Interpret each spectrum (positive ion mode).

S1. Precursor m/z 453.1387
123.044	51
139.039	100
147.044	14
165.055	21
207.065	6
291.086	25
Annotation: Tentatively Catechin 7-O-glucopyranoside, OCC1OC(Oc2cc(O)c3c(c2)OC(c2ccc(O)c(O)c2)C(O)C3)C(O)C(O)C1O or a related isomer (C21H24O11, [M+H]+). Estimated probability 0.50. Eluted at 0.8 min.
Fragment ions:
- 123.044 C7H7O2+
- 139.039 C7H7O3+
- 147.044 C9H7O2+
- 165.055 C9H9O3+
- 207.065 C11H11O4+
- 291.086 C15H15O6+ loss of C6H10O5
Structure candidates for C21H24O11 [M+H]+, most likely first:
- Catechin 7-O-glucopyranoside, OCC1OC(Oc2cc(O)c3c(c2)OC(c2ccc(O)c(O)c2)C(O)C3)C(O)C(O)C1O, p=0.50
- Catechin-5-O-glucoside, OCC1OC(Oc2cc(O)cc3c2CC(O)C(c2ccc(O)c(O)c2)O3)C(O)C(O)C1O, p=0.17
- Catechin 4'-O-glucopyranoside, OCC1OC(Oc2ccc(C3Oc4cc(O)cc(O)c4CC3O)cc2O)C(O)C(O)C1O, p=0.07
- Catechin 3'-glucoside, OCC1OC(Oc2cc(C3Oc4cc(O)cc(O)c4CC3O)ccc2O)C(O)C(O)C1O, p=0.05
- none of these, p=0.21

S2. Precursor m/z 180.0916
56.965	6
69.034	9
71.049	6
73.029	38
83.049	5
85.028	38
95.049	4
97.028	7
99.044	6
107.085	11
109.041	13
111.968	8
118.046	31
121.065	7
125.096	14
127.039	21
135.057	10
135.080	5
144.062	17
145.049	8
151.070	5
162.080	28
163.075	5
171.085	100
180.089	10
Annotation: Low-mass fragments fit 71.049 C4H7O+. Eluted at 0.9 min.

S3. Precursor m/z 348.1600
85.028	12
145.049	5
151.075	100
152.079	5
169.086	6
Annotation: Low-mass fragments fit 85.028 C4H5O2+. Candidate ion formulas, none certain: C19H23FNO4+, score 0.38. Eluted at 1.0 min.

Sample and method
Source given for the study: environmental samples
Instrument: Q Exactive
Preparation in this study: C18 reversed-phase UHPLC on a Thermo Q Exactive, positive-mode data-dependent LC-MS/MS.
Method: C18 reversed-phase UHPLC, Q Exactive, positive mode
Dataset: EMP 500 Metabolomics
MassIVE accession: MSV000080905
